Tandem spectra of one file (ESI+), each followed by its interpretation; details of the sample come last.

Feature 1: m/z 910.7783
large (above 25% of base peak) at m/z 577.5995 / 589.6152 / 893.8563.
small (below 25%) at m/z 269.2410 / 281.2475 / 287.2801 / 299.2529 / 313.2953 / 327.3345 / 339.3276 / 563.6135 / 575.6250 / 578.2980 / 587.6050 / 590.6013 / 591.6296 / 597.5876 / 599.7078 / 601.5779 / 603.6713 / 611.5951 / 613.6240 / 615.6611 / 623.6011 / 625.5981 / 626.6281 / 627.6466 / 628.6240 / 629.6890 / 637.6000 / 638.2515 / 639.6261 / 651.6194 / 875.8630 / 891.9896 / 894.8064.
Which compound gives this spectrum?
Main product ions: 613.6240 C43H81O+, 611.5951 C39H79O4+. Ion formula probably C58H104NO6+. Retention 69.4 min.

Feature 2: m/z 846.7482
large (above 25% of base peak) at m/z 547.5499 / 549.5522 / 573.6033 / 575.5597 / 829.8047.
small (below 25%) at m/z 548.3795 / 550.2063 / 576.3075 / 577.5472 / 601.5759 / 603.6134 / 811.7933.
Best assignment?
Ion formula probably C53H100NO6+. This scan alone may not settle the call. Retention 68.9 min.

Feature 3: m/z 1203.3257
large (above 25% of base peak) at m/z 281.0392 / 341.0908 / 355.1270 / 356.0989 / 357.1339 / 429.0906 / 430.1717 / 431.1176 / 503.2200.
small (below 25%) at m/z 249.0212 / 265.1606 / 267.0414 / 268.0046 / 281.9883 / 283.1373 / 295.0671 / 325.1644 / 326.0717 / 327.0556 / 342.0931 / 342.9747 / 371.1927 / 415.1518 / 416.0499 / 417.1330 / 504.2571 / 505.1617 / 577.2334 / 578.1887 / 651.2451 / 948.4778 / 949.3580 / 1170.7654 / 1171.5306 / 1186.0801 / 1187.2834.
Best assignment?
Likely siloxane background ion. This scan alone may not settle the call. (p = 0.93). Retention 68.8 min.

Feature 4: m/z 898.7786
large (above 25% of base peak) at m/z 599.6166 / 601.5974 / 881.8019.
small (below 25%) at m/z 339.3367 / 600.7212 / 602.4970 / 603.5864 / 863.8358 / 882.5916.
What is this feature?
Ion formula C57H104NO6+; adduct and structure open. This scan alone may not settle the call. Retention 69.2 min.

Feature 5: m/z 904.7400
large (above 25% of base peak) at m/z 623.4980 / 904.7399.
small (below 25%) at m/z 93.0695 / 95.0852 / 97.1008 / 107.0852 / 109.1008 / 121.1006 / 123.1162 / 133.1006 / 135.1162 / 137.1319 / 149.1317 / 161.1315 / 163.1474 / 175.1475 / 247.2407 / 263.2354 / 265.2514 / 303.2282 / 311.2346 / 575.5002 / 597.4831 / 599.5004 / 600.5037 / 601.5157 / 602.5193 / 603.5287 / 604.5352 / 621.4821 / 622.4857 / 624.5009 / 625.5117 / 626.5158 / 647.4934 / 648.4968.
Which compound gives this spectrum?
Low-mass fragments fit 135.1162 C10H15+, 123.1162 C9H15+, 121.1006 C9H13+, 109.1008 C8H13+, 95.0852 C7H11+. No formula scored well. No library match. Retention 69.3 min.

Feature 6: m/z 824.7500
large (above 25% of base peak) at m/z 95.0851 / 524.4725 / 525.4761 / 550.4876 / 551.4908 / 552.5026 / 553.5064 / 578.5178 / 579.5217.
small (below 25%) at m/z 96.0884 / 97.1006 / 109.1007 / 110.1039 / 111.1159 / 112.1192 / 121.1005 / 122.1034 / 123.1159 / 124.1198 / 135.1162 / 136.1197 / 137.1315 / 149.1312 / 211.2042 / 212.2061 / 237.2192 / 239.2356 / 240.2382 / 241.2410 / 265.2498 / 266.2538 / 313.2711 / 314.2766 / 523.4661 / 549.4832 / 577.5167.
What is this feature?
Low-mass fragments fit 123.1159 C9H15+, 121.1005 C9H13+, 109.1007 C8H13+, 97.1006 C7H13+, 95.0851 C7H11+. No formula scored well. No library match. Retention 69.8 min.

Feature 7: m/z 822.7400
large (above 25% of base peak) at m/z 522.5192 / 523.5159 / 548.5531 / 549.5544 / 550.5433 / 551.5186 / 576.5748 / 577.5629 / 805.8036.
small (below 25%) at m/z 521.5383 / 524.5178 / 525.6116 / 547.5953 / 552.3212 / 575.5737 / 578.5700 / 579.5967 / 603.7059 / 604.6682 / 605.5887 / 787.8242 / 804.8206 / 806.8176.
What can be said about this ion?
Ion formula probably C51H98NO6+. The selected precursor is its M+2 isotope peak. Retention 68.8 min.

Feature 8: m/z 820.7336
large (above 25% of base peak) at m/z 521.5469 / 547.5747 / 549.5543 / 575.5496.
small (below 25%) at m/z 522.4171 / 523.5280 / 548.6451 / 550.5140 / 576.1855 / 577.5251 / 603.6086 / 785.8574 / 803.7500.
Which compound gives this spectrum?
Ion formula C51H98NO6+; adduct and structure open. This scan alone may not settle the call. Retention 68.8 min.

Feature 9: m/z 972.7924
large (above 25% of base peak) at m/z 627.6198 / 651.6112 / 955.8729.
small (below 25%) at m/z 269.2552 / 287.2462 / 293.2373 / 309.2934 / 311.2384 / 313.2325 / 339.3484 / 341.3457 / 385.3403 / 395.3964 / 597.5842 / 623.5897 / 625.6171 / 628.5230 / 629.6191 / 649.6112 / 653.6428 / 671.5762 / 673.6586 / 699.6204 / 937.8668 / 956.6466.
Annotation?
Ion formula C63H106NO6+; adduct and structure open. This scan alone may not settle the call. Retention 69.3 min.

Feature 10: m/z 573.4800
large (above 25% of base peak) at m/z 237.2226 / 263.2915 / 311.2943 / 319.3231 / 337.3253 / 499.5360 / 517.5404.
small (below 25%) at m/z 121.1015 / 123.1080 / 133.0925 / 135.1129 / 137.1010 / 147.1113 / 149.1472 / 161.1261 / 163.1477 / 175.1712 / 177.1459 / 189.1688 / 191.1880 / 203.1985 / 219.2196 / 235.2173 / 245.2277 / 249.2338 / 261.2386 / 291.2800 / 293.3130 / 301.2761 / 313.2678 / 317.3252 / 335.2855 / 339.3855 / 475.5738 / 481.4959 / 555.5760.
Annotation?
Low-mass fragments fit 163.1477 C12H19+, 147.1113 C6H15N2O2+. No formula scored well. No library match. Retention 69.1 min.

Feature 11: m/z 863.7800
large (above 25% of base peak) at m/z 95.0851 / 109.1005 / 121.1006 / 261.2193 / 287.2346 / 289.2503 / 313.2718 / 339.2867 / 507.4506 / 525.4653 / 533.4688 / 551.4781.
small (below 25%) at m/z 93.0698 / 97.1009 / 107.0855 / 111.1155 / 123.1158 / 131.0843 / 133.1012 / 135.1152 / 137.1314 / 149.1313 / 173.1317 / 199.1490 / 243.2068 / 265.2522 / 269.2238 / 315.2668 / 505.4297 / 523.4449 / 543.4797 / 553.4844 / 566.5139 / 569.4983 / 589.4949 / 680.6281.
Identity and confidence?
Low-mass fragments fit 123.1158 C9H15+, 121.1006 C9H13+, 109.1005 C8H13+, 97.1009 C7H13+, 95.0851 C7H11+. No formula scored well. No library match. Retention 69.6 min.

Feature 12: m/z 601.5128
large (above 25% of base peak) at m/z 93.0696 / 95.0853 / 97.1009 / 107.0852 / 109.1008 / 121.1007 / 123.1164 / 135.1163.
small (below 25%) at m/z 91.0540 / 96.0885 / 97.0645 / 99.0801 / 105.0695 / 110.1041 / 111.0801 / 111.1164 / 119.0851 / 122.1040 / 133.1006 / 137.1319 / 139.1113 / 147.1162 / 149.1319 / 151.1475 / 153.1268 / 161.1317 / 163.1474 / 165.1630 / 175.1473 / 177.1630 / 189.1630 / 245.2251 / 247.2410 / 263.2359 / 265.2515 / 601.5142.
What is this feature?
Main product ions: 135.1163 C10H15+, 121.1007 C9H13+, 109.1008 C8H13+, 95.0853 C7H11+. Likely formula C39H70O5 ([M+H-H2O]+, ion C39H69O4+). (p = 0.83). Retention 69.2 min.

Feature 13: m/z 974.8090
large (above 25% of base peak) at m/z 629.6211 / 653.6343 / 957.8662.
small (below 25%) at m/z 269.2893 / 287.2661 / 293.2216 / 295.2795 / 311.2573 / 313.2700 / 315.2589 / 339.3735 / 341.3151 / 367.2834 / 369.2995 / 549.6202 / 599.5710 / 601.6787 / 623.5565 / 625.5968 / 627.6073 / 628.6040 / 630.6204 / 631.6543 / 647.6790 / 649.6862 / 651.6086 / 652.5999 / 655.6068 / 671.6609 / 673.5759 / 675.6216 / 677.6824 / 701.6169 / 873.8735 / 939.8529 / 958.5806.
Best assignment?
Ion formula probably C63H108NO6+. Retention 69.6 min.

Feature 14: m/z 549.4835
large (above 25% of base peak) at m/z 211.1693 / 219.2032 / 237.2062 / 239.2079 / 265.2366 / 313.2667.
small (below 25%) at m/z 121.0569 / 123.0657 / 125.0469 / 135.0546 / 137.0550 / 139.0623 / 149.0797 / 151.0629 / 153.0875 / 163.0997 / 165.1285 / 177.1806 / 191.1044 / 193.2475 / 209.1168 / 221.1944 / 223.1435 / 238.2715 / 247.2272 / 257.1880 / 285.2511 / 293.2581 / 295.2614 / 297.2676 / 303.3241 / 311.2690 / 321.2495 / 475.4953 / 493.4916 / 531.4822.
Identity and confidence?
Ion formula C35H65O4+; adduct and structure open. This scan alone may not settle the call. Retention 69.7 min.

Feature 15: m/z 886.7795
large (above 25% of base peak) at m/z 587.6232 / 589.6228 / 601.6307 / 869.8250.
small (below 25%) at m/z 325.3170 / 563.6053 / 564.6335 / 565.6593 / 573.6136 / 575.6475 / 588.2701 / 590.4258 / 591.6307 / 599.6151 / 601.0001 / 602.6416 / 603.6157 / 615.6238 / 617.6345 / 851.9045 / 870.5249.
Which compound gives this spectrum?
Ion formula probably C56H104NO6+. Retention 69.5 min.

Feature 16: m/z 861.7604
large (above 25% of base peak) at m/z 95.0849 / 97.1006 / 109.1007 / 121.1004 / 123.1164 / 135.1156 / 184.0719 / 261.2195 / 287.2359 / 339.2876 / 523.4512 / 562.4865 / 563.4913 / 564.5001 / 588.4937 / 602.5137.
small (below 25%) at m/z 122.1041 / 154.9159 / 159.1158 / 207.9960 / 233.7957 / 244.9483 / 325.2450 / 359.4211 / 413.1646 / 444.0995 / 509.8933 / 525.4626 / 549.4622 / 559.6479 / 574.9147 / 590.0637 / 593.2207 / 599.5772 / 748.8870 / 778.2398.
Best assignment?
Low-mass fragments fit 123.1164 C9H15+, 121.1004 C9H13+, 109.1007 C8H13+, 97.1006 C7H13+, 95.0849 C7H11+. No formula scored well. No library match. Retention 68.8 min.

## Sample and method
Source: Mus musculus
MS platform: LTQ Orbitrap Velos
Preparation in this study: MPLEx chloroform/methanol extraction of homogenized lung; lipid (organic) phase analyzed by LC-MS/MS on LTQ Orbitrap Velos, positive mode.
Material: lung
Time: 7 days
Method: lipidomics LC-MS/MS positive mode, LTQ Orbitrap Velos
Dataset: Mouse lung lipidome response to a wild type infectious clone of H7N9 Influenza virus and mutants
